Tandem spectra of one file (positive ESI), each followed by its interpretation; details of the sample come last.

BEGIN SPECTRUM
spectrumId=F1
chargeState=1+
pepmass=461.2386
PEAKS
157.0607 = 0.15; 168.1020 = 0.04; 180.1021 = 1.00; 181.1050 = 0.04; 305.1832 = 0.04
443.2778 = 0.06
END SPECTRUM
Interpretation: Fragments with one fitting formula: 157.0607 C6H9N2O3+. Candidate ion formulas, none certain: C23H33N4O6+ (score 0.32, explains 72%). tR 208 s.

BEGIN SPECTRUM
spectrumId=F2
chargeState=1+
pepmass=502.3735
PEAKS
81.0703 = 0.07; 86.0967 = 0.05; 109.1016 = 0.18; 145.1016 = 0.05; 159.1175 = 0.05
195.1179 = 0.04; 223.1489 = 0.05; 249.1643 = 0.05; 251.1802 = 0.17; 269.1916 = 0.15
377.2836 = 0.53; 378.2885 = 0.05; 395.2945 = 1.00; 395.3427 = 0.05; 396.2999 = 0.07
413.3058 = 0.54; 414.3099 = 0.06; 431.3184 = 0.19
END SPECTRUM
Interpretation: Fragment formulas: 413.3058 C27H41O3+, 109.1016 C8H13+. Likely formula C27H48O7 ([M+NH4]+, ion C27H52NO7+). Much of the strong signal is not assigned to this ion. tR 205 s.

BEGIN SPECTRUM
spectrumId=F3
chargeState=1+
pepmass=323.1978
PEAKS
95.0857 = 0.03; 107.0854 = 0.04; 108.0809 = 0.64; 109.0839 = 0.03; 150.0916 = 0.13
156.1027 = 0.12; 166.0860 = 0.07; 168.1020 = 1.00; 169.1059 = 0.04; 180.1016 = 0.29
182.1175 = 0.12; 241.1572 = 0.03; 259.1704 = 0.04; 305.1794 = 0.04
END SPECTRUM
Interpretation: Fragments with one fitting formula: 156.1027 C8H14NO2+, 150.0916 C9H12NO+, 108.0809 C7H10N+. tR 203 s.

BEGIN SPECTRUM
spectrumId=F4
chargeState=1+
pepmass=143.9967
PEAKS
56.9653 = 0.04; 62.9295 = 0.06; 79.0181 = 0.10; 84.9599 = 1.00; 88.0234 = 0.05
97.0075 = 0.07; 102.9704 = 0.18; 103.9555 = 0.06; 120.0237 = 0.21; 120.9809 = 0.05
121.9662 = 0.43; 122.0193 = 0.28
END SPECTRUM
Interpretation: Reads as inorganic or metal-containing ion. This scan alone may not settle the call. Confidence 0.78. tR 207 s.

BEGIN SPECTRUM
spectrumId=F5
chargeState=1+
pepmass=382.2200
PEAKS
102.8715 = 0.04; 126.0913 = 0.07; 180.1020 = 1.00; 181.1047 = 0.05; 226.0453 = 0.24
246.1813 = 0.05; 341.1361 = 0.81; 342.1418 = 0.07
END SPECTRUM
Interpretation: Best ion formula, uncertain: C20H32NO6+. This scan alone may not settle the call. tR 204 s.

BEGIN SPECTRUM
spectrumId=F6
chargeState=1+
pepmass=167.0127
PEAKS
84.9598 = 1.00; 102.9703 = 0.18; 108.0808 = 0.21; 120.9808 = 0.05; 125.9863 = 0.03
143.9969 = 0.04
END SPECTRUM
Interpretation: Reads as inorganic or metal-containing ion. Confidence 0.80. tR 208 s.

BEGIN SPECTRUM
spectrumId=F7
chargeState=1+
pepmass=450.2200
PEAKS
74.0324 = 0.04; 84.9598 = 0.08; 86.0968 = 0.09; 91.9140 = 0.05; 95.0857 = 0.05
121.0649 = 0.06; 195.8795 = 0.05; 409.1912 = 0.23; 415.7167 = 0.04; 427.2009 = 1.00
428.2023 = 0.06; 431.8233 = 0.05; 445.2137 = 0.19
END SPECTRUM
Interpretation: Fragments with one fitting formula: 121.0649 C8H9O+, 95.0857 C7H11+, 86.0968 C5H12N+. tR 209 s.

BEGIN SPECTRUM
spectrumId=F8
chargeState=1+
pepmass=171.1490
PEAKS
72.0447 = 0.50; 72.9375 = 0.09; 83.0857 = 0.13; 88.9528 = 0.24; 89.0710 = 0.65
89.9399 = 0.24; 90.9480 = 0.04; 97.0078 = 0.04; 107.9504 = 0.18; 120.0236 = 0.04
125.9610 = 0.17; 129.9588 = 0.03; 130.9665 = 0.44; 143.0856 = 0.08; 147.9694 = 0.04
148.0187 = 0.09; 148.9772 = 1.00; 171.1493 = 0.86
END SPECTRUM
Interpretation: Fragments: 89.0710 C3H9N2O+, 83.0857 C6H11+, 72.0447 C3H6NO+. Best ion formula, uncertain: C9H19N2O+. tR 207 s.

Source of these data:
Organism or sample type: Rattus norvegicus
MS platform: Q Exactive
Study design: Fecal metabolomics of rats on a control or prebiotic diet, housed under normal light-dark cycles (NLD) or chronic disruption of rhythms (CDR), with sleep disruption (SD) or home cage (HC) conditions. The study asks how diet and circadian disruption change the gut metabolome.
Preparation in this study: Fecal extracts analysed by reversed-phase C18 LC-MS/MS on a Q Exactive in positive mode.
Treatment: prebiotic diet
Material: feces
Setting: normal light-dark cycle
Project: ONR Primary - Rat - fecal
MassIVE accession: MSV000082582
